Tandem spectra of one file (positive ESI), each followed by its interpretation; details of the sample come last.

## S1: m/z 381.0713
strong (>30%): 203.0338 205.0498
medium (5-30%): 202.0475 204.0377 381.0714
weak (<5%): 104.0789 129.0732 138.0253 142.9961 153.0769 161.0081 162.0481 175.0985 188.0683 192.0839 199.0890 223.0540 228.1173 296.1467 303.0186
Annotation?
Likely inorganic or metal-containing ion. This scan alone may not settle the call. Estimated probability 0.58. Observed at 16 s.

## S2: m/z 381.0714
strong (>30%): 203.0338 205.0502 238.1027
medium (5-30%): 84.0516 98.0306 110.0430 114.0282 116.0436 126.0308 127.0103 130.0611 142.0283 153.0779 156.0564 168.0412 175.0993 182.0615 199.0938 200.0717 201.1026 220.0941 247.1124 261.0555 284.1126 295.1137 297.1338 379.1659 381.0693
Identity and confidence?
Likely inorganic or metal-containing ion. This scan alone may not settle the call. Estimated probability 0.77. Observed at 17 s.

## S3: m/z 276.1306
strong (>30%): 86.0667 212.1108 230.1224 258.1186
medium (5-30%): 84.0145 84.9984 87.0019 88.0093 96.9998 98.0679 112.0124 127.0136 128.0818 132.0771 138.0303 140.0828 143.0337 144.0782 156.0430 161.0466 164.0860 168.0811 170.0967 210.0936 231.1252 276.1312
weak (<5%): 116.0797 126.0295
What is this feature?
Mass differences fit H2O to 258.1186. Fragments with one fitting formula: 128.0818 C5H10N3O+. Observed at 25 s.

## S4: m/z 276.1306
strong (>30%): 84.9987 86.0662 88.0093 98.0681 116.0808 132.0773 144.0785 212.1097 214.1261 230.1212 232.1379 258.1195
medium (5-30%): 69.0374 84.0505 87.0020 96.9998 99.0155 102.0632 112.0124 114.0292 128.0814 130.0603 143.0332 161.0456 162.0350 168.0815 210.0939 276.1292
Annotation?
Mass differences fit H2O to 258.1195. Fragments with one fitting formula: 128.0814 C5H10N3O+. Observed at 28 s.

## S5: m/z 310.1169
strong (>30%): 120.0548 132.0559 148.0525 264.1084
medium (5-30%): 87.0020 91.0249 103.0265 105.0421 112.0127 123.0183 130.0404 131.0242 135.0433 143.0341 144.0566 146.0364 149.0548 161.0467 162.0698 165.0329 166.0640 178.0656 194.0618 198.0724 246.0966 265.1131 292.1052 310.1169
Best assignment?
Mass differences fit H2O to 292.1052. Fragments with one fitting formula: 123.0183 C5H3N2O2+, 120.0548 C6H6N3+. Observed at 33 s.

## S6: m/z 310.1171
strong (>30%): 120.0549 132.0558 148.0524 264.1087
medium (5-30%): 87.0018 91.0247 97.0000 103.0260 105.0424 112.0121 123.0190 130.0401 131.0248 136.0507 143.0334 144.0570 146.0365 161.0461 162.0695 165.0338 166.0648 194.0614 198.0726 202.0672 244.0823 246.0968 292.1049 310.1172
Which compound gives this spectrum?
Mass differences fit H2O to 292.1049. Fragments with one fitting formula: 123.0190 C5H3N2O2+, 120.0549 C6H6N3+. Observed at 34 s.

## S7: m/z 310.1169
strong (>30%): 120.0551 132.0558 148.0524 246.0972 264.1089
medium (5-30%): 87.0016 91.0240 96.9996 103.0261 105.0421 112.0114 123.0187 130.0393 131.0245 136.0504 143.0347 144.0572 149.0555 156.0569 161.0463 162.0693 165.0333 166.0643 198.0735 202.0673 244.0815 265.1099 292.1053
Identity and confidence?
Mass differences fit H2O to 292.1053. Fragments with one fitting formula: 130.0393 C7H4N3+, 123.0187 C5H3N2O2+, 120.0551 C6H6N3+. Observed at 37 s.

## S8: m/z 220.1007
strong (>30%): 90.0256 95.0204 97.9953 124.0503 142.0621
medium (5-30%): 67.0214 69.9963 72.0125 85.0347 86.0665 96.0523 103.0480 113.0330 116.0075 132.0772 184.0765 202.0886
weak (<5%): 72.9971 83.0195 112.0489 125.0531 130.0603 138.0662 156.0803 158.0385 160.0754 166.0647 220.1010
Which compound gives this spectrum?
Mass differences fit H2O to 202.0886. Observed at 38 s.

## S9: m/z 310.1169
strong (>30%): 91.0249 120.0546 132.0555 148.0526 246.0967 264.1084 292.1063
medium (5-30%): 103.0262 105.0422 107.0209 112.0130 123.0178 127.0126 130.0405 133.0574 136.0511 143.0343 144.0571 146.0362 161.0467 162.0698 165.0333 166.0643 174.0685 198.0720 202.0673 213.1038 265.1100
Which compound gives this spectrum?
Mass differences fit H2O to 292.1063. Fragments with one fitting formula: 132.0555 C7H6N3+. Observed at 38 s.

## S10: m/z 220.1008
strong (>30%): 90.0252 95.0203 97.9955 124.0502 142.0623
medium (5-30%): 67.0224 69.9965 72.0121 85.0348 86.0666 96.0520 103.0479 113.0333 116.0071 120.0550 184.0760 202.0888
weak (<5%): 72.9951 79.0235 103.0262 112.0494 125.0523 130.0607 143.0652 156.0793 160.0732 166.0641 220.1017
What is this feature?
Mass differences fit H2O to 202.0888. Observed at 39 s.

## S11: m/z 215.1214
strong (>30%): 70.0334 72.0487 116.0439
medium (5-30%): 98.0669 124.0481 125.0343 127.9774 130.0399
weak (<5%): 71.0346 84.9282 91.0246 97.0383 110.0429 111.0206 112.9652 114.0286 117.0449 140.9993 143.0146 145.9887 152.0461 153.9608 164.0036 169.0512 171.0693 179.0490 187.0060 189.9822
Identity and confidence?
No annotation. Observed at 40 s.

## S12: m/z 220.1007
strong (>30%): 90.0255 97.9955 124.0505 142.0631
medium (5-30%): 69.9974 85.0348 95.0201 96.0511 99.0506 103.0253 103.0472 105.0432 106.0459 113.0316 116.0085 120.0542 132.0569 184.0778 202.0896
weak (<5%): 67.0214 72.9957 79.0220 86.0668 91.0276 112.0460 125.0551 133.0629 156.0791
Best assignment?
Mass differences fit H2O to 202.0896. Observed at 43 s.

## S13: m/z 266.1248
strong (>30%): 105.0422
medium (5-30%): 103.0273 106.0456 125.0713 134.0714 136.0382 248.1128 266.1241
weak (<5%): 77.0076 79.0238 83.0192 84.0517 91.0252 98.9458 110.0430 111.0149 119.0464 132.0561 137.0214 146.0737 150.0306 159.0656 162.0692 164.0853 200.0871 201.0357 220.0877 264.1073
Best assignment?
Mass differences fit H2O to 248.1128. Fragments with one fitting formula: 125.0713 C6H9N2O+. Candidate ion formulas, none certain: C10H20NO7+ (score 0.39, explains 32%); C11H16N5O3+ (score 0.18, explains 57%). Observed at 51 s.

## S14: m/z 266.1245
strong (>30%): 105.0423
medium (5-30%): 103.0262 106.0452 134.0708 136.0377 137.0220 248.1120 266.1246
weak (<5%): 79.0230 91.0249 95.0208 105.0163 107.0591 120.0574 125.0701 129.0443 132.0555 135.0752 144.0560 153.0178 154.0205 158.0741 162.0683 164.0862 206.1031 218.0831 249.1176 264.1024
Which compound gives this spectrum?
Candidate ion formulas, none certain: C10H20NO7+ (score 0.69, explains 44%); C11H16N5O3+ (score 0.17, explains 63%). If right, neutral C10H19NO7, [M+H]+. Observed at 53 s.

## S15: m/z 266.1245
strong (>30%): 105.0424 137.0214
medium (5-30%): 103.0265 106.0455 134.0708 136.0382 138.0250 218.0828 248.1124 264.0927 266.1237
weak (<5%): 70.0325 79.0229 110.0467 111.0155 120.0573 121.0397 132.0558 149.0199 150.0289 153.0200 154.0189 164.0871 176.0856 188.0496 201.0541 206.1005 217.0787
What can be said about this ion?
Candidate ion formulas, none certain: C11H16N5O3+ (score 0.54, explains 55%). If right, neutral C11H15N5O3, [M+H]+. If C11H16N5O3+: fragment formulas: 150.0289 C6H4N3O2+, 134.0708 C7H8N3+. Observed at 56 s.

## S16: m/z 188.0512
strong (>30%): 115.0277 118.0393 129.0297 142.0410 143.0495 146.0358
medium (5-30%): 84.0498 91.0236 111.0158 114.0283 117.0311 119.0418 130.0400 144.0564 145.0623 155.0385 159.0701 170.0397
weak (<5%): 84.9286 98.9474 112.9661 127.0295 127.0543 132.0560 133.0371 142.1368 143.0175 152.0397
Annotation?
No confident match or formula. Observed at 59 s.

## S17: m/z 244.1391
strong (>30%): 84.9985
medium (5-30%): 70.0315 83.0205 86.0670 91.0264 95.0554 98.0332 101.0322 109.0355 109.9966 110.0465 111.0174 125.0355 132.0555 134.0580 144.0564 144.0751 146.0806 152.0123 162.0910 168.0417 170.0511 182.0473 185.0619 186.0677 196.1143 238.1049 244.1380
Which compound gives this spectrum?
No confident match or formula. Observed at 66 s.

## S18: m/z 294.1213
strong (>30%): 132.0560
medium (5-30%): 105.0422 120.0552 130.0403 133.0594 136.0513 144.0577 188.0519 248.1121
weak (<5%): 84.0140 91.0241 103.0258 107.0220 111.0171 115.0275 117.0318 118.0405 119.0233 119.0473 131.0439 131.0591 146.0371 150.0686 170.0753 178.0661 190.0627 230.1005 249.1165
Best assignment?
Fragments with one fitting formula: 120.0552 C6H6N3+. Candidate ion formulas, none certain: C12H16N5O4+ (score 0.29, explains 66%). Observed at 90 s.

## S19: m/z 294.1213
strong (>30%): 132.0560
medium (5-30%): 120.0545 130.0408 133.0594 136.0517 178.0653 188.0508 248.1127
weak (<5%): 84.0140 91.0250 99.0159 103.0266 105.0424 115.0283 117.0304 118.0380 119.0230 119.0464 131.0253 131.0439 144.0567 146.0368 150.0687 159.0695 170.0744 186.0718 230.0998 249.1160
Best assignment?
No annotation. Observed at 93 s.

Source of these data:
Organism: Coprinus comatus
Mass spectrometer: impact HD
Extract: methanol
Material: mushroom fruiting body tissue
Setting: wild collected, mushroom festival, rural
Title: Mount Pisgah Mushrooms 2019 Samples
MassIVE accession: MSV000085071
